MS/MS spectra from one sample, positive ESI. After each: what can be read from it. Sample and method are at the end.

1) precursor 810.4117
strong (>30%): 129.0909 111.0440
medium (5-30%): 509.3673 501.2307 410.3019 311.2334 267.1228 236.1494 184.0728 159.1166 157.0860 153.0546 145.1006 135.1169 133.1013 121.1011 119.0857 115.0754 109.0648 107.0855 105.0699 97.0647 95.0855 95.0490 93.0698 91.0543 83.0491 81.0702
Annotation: Fragments with one fitting formula: 159.1166 C12H15+, 157.0860 C8H13O3+, 153.0546 C8H9O3+, 135.1169 C10H15+, 129.0909 C7H13O2+, 119.0857 C9H11+, 115.0754 C6H11O2+, 111.0440 C6H7O2+, 109.0648 C7H9O+, 107.0855 C8H11+, 105.0699 C8H9+, 97.0647 C6H9O+, 95.0855 C7H11+, 95.0490 C6H7O+, 93.0698 C7H9+, 91.0543 C7H7+, 83.0491 C5H7O+, 81.0702 C6H9+. Eluted at 10.8 min.

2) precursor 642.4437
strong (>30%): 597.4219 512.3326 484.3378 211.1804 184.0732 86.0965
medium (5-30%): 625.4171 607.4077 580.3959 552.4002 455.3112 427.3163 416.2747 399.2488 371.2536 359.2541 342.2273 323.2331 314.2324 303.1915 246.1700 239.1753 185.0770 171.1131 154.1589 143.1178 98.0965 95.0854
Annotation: Mass differences fit NH3 to 625.4171, CH3NO to 597.4219. Tentative formulas, best first: C32H60N5O8+ (100% of fragment height). Under C32H60N5O8+: fragment formulas: 625.4171 C32H57N4O8+, 607.4077 C32H55N4O7+, 597.4219 C31H57N4O7+, 580.3959 C31H54N3O7+, 552.4002 C30H54N3O6+, 512.3326 C26H46N3O7+, 484.3378 C25H46N3O6+, 455.3112 C24H43N2O6+, 427.3163 C23H43N2O5+, 416.2747 C20H38N3O6+, 399.2488 C20H35N2O6+, 371.2536 C19H35N2O5+, 359.2541 C18H35N2O5+, 342.2273 C18H32NO5+, 323.2331 C18H31N2O3+, 314.2324 C17H32NO4+, 303.1915 C14H27N2O5+, 246.1700 C12H24NO4+, 239.1753 C13H23N2O2+, 211.1804 C12H23N2O+, 171.1131 C8H15N2O2+, 154.1589 C10H20N+, 143.1178 C7H15N2O+, 98.0965 C6H12N+, 95.0854 C7H11+, 86.0965 C5H12N+. Eluted at 10.8 min.

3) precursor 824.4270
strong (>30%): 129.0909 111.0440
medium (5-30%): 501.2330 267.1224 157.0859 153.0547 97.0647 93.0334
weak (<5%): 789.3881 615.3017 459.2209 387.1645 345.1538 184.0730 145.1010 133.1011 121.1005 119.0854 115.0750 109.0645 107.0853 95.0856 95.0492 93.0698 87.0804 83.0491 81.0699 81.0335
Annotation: Ion C38H66NO18+, likely [M+NH4]+ of C38H62O18; structure open. Eluted at 10.8 min.
Fragment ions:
615.3017 = C30H47O13+
501.2330 = C24H37O11+
267.1224 = C14H19O5+
157.0859 = C8H13O3+
153.0547 = C8H9O3+
129.0909 = C7H13O2+
111.0440 = C6H7O2+
97.0647 = C6H9O+
93.0334 = C6H5O+

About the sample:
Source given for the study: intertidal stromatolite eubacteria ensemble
MS platform: Q Exactive
Study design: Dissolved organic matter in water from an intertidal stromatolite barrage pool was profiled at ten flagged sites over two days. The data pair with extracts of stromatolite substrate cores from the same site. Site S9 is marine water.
Run details: extract: methanol (100%); method: C18 reverse phase, positive ESI, Q Exactive; material: pool water (dissolved organic matter); setting: stromatolite barrage pool; site: S7
Project: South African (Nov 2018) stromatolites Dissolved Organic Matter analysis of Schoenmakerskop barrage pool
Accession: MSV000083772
